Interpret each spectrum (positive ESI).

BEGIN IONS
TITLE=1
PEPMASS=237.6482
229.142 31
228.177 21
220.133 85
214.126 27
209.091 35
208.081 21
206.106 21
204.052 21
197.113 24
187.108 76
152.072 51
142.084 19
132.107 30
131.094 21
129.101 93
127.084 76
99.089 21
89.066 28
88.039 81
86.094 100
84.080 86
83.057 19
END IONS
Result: Unknown. Eluted at 153 s.

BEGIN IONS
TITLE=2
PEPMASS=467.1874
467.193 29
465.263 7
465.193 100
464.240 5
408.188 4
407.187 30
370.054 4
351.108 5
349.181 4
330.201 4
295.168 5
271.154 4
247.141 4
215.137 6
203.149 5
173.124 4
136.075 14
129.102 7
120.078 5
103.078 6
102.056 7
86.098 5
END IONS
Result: Fragments with one fitting formula: 136.075 C8H10NO+, 129.102 C6H13N2O+. Eluted at 157 s.

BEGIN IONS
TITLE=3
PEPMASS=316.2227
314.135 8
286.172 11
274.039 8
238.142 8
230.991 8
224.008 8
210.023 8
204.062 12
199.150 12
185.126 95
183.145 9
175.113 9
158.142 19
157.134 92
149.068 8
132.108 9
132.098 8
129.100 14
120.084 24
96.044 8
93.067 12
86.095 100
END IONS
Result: Tentative composition C15H30N3O4+. Eluted at 164 s.

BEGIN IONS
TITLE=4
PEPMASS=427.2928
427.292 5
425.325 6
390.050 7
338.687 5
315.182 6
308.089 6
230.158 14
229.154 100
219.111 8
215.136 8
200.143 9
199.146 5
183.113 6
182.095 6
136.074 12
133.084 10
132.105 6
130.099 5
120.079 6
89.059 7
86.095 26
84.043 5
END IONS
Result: Fragments with one fitting formula: 120.079 C8H10N+, 89.059 C4H9O2+, 86.095 C5H12N+. Eluted at 166 s.

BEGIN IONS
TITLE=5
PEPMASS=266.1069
266.104 100 precursor
248.095 10 C11H14N5S+ (H2O lost)
231.068 7 C11H11N4S+ (H2O + NH3 lost)
225.886 7
200.128 5
185.106 6
182.048 92 C6H8N5S+ from *Nc1nc(SC)nc2nc[nH]c12
178.121 7
157.098 5
150.051 6
140.030 7
136.076 6 C8H10NO+
134.044 16 C5H4N5+
132.057 5
130.065 5
129.101 11 C6H13N2O+
120.079 7 C8H10N+
113.072 7
110.070 5 C5H8N3+
87.102 6
86.096 21 C5H12N+
84.078 7
END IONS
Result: Likely CSc1nc(NCC=C(C)CO)c2[nH]cnc2n1 (C11H15N5OS, [M+H]+). Likely class: Imidazopyrimidines. Eluted at 175 s.
Structure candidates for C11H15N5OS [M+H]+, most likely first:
- CSc1nc(NCC=C(C)CO)c2[nH]cnc2n1 (0.71)
- not listed (0.29)

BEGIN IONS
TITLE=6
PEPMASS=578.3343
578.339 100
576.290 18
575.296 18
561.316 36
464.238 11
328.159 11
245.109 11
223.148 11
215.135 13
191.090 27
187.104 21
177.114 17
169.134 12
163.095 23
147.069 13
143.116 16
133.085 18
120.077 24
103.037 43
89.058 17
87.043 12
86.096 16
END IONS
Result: Fragments with one fitting formula: 133.085 C6H13O3+, 87.043 C4H7O2+, 86.096 C5H12N+. Eluted at 175 s.

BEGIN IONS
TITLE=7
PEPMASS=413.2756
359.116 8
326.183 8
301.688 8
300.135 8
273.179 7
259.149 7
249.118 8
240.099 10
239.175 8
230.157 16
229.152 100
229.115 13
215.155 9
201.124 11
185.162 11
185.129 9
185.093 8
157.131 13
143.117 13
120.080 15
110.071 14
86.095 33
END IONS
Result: Fragments with one fitting formula: 143.117 C7H15N2O+, 120.080 C8H10N+, 110.071 C5H8N3+, 86.095 C5H12N+. Eluted at 179 s.

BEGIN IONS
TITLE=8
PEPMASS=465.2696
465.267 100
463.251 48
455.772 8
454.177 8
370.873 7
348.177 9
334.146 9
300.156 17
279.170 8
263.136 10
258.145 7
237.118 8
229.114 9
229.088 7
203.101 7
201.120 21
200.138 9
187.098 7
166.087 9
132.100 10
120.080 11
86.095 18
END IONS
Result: Fragments with one fitting formula: 120.080 C8H10N+, 86.095 C5H12N+. Eluted at 180 s.

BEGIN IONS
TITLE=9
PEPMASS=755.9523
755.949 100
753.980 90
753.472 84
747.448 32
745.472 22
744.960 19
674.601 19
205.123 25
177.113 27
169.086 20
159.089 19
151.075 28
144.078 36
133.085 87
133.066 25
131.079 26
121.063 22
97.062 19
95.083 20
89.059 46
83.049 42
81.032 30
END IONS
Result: Fragments with one fitting formula: 151.075 C9H11O2+, 133.085 C6H13O3+, 89.059 C4H9O2+, 83.049 C5H7O+. Eluted at 225 s.

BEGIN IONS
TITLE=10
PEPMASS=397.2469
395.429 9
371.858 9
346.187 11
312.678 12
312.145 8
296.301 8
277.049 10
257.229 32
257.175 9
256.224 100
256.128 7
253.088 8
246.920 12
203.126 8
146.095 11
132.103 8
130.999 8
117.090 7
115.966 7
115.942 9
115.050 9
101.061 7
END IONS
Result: Fragments with one fitting formula: 146.095 C10H12N+. Eluted at 256 s.

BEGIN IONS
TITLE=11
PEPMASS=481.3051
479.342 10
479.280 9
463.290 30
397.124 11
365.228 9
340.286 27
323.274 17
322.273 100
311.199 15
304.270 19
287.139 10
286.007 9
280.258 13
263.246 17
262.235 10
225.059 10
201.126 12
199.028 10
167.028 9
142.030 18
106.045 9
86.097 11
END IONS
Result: Not annotated. Eluted at 285 s.

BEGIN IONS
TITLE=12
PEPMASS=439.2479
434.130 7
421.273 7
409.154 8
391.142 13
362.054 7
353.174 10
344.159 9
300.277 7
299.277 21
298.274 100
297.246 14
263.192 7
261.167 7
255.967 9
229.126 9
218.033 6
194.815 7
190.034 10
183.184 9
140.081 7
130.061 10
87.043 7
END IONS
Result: Fragments with one fitting formula: 87.043 C4H7O2+. Eluted at 299 s.

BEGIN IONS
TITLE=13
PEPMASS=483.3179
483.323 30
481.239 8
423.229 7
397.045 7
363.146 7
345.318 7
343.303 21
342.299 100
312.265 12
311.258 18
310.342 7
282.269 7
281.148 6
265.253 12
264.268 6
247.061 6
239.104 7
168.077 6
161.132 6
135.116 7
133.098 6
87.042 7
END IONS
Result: Fragments with one fitting formula: 161.132 C12H17+, 135.116 C10H15+. Eluted at 306 s.

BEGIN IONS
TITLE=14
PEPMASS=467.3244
464.270 4
460.164 5
417.112 4
409.221 5
395.728 3
385.284 4
327.298 10 C19H39N2O2+
327.007 4
326.302 100 C20H40NO2+
312.282 19
308.940 3
308.293 5 C20H38NO+
296.302 4
291.232 4
229.048 9
199.018 4
166.139 3
163.980 4
155.015 7
135.029 4
106.969 4
85.100 4
END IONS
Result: A weak lead: PE-Cer 20:0;O2, C22H47N2O6P, [M+H]+. Eluted at 327 s.

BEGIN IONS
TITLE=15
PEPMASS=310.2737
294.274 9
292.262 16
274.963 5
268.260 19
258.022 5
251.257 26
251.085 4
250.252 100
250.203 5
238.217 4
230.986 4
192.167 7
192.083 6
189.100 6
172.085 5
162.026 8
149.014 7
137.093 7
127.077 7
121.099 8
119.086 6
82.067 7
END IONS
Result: Ion formula C19H36NO2+; adduct and structure open. Eluted at 359 s.

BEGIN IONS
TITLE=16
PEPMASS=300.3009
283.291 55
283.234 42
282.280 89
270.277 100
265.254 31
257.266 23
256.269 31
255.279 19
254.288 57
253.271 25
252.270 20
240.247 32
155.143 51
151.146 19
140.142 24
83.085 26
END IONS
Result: Fragments with one fitting formula: 83.085 C6H11+. Eluted at 422 s.

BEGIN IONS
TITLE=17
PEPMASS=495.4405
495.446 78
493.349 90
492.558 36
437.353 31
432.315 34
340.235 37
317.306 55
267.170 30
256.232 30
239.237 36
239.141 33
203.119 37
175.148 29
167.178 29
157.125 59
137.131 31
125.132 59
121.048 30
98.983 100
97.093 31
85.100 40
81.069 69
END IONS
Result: Fragments with one fitting formula: 167.178 C12H23+, 137.131 C10H17+, 125.132 C9H17+, 85.100 C6H13+, 81.069 C6H9+. Eluted at 505 s.

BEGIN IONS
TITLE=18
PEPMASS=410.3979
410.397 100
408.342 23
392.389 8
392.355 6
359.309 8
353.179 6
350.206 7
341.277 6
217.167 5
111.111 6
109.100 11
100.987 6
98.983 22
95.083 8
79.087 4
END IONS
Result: Tentative composition C26H52NO2+. A better scan would help confirm this. Eluted at 517 s.

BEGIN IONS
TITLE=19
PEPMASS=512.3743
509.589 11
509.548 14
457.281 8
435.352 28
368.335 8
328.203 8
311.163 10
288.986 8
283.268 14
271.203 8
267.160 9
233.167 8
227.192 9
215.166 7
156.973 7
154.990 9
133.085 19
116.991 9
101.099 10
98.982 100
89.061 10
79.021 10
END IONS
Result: Fragments with one fitting formula: 133.085 C6H13O3+. Eluted at 528 s.

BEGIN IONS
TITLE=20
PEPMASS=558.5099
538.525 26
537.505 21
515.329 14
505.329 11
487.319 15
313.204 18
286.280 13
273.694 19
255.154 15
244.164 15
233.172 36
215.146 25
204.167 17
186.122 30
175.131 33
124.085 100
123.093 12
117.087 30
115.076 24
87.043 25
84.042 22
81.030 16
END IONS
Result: Fragments with one fitting formula: 124.085 C6H10N3+, 87.043 C4H7O2+. Eluted at 532 s.

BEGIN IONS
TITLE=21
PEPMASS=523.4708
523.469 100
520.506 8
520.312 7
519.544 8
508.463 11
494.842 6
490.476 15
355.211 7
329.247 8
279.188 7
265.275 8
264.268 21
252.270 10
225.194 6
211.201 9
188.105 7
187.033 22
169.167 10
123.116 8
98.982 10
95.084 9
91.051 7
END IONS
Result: Fragments with one fitting formula: 123.116 C9H15+. Eluted at 536 s.

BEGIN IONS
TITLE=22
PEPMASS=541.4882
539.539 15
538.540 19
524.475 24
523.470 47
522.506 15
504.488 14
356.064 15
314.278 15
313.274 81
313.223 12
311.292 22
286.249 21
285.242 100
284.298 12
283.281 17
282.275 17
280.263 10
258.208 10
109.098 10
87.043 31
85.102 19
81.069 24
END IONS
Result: Fragments with one fitting formula: 87.043 C4H7O2+, 81.069 C6H9+. Eluted at 537 s.

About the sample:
Organism: Homo sapiens
Instrument: maXis
Study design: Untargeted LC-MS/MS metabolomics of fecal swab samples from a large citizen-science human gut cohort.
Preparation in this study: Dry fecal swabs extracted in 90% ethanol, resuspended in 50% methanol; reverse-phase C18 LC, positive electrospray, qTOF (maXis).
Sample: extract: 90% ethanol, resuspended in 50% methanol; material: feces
Title: AmericanGut3K dataset
Tags: Fecal
